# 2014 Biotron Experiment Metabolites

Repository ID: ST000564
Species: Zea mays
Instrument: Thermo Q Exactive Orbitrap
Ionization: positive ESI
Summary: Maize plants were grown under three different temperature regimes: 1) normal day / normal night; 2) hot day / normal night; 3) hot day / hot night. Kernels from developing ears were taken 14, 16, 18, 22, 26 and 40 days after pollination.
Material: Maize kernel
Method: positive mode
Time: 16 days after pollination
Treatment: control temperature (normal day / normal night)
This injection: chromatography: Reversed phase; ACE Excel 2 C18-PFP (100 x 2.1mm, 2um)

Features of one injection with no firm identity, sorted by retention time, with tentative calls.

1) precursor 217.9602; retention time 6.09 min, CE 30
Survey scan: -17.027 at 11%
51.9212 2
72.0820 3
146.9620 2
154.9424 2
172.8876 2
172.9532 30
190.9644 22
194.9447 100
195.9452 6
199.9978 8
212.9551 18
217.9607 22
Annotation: Reads as inorganic or metal-containing ion. Estimated probability 0.80.

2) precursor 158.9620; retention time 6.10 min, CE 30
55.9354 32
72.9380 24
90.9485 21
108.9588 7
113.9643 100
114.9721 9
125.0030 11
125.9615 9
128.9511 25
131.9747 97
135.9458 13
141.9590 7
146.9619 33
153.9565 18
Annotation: Reads as inorganic or metal-containing ion. Estimated probability 0.80.

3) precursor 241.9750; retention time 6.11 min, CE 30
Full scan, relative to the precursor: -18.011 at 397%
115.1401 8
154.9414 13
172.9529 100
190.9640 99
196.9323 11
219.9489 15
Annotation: Reads as inorganic or metal-containing ion. Estimated probability 0.80.

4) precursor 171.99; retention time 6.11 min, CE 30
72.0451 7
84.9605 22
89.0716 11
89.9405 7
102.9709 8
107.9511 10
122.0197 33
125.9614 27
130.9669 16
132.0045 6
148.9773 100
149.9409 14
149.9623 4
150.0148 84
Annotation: Probably not a sample metabolite as such: iron adduct ion, FeC2H9N2O2Na+. Estimated probability 0.91.

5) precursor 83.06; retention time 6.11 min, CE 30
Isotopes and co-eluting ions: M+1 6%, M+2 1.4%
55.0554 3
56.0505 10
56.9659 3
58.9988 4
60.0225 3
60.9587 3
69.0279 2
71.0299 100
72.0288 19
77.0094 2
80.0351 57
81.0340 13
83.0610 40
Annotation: Small ions: 56.0505 C3H6N+. No formula scored well. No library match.

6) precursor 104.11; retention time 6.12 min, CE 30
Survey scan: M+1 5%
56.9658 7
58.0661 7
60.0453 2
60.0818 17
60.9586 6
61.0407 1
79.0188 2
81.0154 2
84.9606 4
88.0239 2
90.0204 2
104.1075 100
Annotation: Small ions: 58.0661 C3H8N+. No formula scored well. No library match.

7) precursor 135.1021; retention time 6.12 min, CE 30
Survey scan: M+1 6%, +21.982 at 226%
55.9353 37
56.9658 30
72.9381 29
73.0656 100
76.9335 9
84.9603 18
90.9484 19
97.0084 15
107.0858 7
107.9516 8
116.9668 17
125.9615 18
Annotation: Small ions: 73.0656 C4H9O+. No formula scored well. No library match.

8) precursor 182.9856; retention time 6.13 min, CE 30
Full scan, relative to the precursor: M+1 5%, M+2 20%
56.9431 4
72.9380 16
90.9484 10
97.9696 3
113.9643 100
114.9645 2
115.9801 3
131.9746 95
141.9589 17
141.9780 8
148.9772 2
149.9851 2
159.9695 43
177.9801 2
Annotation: Reads as inorganic or metal-containing ion. Estimated probability 0.80.

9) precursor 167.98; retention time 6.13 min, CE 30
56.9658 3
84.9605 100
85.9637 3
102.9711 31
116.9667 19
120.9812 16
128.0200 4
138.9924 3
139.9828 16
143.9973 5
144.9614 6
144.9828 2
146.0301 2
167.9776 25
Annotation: Reads as inorganic or metal-containing ion. Estimated probability 0.80.

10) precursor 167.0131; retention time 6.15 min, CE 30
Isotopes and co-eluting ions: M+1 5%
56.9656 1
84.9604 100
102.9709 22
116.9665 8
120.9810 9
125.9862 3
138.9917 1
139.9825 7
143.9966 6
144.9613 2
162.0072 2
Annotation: Reads as inorganic or metal-containing ion. Estimated probability 0.80.

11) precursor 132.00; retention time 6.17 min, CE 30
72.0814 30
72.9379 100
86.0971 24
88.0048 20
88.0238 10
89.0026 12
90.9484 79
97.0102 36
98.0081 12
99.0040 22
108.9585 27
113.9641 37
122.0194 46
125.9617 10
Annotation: Reads as inorganic or metal-containing ion. Estimated probability 0.80.

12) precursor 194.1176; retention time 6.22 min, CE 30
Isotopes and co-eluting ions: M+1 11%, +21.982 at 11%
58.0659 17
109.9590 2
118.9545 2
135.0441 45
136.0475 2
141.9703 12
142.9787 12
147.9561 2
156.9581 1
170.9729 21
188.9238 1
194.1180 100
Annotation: Small ions: 58.0659 C3H8N+. No formula scored well. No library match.

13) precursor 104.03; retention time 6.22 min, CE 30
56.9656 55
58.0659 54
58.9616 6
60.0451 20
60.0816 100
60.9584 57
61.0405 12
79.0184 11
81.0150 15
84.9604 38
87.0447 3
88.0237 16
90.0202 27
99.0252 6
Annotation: No formula scored well. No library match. The spectrum may be mixed.

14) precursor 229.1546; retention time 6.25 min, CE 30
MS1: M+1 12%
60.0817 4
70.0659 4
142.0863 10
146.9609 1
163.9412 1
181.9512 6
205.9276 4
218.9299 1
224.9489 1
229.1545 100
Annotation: Small ions: 70.0659 C4H8N+, 60.0817 C3H10N+. Commonly read as 70.0659 (proline immonium), though other structures fit. No formula scored well. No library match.

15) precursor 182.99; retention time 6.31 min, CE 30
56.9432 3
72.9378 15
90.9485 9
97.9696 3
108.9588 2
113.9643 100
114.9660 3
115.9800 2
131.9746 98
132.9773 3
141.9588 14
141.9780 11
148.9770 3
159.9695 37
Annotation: Reads as inorganic or metal-containing ion. Estimated probability 0.80.

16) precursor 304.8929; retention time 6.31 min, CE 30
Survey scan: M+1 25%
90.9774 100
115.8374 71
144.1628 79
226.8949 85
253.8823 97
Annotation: Reads as inorganic or metal-containing ion. Estimated probability 0.65.

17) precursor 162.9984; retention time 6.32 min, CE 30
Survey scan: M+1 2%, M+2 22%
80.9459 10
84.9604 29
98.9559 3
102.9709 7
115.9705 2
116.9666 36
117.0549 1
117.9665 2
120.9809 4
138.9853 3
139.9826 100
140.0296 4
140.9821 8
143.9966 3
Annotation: Reads as inorganic or metal-containing ion. A better scan would help confirm this. Estimated probability 0.78.

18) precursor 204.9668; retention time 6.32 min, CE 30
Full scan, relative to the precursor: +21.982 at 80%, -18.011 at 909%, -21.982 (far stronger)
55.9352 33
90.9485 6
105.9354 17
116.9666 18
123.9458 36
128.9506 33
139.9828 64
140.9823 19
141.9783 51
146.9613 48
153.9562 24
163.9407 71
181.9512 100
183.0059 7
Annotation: Reads as inorganic or metal-containing ion. Estimated probability 0.80.

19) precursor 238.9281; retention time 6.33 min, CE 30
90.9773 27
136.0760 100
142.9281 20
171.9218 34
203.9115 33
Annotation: Reads as inorganic or metal-containing ion. Estimated probability 0.65.

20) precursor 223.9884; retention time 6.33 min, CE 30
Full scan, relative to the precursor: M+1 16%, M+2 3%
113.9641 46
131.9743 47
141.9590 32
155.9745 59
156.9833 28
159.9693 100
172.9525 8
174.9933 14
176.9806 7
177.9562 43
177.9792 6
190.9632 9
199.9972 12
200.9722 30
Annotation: Reads as inorganic or metal-containing ion. Estimated probability 0.80.

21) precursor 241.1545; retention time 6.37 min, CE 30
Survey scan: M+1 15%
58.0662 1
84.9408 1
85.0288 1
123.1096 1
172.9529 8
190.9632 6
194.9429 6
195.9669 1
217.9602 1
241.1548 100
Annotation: Small ions: 85.0288 C4H5O2+, 58.0662 C3H8N+. No formula scored well. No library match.

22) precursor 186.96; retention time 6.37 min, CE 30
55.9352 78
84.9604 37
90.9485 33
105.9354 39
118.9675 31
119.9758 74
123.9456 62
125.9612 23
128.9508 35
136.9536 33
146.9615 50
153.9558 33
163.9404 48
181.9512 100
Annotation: Reads as inorganic or metal-containing ion. Estimated probability 0.80.

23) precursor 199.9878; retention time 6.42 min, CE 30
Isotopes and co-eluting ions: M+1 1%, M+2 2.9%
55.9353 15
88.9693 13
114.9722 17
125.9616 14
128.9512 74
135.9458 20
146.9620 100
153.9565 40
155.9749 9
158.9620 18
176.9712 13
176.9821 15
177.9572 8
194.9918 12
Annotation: Reads as inorganic or metal-containing ion. Estimated probability 0.80.

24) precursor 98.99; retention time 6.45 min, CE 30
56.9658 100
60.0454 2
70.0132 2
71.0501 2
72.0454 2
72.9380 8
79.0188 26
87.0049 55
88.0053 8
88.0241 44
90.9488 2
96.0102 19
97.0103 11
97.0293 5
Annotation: No formula scored well. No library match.

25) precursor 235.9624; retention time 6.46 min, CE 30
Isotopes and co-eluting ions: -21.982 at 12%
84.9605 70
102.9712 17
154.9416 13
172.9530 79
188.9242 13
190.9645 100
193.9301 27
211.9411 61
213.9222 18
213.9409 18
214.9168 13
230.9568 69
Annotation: Reads as inorganic or metal-containing ion. Estimated probability 0.80.

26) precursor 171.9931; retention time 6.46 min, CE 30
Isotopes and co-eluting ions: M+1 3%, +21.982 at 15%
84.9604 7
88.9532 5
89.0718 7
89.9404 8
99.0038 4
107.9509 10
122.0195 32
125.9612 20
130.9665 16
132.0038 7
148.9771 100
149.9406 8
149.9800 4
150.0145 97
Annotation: Reads as inorganic or metal-containing ion. Estimated probability 0.80.

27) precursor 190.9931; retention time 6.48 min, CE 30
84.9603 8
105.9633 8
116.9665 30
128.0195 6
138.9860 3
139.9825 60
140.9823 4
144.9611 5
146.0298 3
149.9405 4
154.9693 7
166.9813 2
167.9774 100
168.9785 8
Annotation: Reads as inorganic or metal-containing ion. Estimated probability 0.80.

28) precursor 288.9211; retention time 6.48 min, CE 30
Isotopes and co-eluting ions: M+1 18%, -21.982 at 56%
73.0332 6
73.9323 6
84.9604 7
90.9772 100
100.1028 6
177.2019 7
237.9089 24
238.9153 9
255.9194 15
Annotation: Reads as inorganic or metal-containing ion. Estimated probability 0.80.

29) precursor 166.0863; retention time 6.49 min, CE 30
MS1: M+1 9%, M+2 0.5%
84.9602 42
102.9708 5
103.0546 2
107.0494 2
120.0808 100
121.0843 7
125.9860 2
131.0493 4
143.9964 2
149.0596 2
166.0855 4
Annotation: Small ions: 120.0808 C8H10N+. Commonly read as 120.0808 (phenylalanine immonium), though other structures fit. No formula scored well. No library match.
